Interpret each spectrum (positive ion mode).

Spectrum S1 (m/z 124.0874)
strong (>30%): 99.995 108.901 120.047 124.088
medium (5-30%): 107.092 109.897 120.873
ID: Composition C6H10N3+; not identified further. This scan alone may not settle the call. Some main peaks are unassigned, so the spectrum may be mixed. Eluted at 768 s. Energy setting: 15.

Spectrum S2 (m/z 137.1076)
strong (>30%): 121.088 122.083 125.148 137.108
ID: Likely formula C8H12N2 ([M+H]+, ion C8H13N2+). Confidence 0.77. The spectrum may be mixed. Eluted at 736 s. Energy setting: 15.
Ranked candidates: 32% N,n-dimethyl-1,4-phenylenediamine, CN(C)c1ccc(N)cc1 as [M+H]+ | 12% 2-propan-2-ylpyridin-1-ium-1-amine, CC(C)c1cccc[n+]1N as [M]+ | 10% 2,3-di(ethylidene)-1,4-dihydropyrazine, CC=C1NC=CNC1=CC as [M+H]+ | 46% something else

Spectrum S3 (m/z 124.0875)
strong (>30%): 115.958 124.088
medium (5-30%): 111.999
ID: Tentative composition C6H10N3+. This scan alone may not settle the call. Eluted at 732 s. Energy setting: 15.

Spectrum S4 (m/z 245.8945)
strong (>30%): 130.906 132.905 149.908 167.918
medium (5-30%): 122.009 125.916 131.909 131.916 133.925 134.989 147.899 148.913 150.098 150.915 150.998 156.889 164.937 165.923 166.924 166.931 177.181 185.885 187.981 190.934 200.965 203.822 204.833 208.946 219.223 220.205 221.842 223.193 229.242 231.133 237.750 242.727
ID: Likely inorganic or metal-containing ion. Confidence 0.80. Eluted at 847 s. Energy setting: 15.

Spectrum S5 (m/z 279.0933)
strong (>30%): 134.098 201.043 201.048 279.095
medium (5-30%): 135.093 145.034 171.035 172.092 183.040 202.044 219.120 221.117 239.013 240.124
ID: Composition C18H16OP+; not identified further. This scan alone may not settle the call. Some main peaks are unassigned, so the spectrum may be mixed. Eluted at 737 s. Energy setting: 15.

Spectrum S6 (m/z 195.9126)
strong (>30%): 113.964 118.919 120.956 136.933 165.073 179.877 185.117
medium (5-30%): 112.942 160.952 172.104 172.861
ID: Likely inorganic or metal-containing ion. This scan alone may not settle the call. Confidence 0.78. Eluted at 836 s. Energy setting: 15.

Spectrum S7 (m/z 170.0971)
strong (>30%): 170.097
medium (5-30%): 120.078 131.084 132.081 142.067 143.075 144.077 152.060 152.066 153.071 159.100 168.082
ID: Composition C12H12N+; not identified further. This scan alone may not settle the call. Eluted at 760 s. Energy setting: 15.

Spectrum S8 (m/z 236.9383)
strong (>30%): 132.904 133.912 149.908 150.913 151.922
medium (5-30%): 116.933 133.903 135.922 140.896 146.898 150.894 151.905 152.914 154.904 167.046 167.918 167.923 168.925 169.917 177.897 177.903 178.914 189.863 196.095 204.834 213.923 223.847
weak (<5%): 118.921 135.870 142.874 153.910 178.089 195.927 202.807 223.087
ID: Likely inorganic or metal-containing ion. Confidence 0.80. Eluted at 821 s. Energy setting: 15.

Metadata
MS platform: Waters SYNAPT G2-S
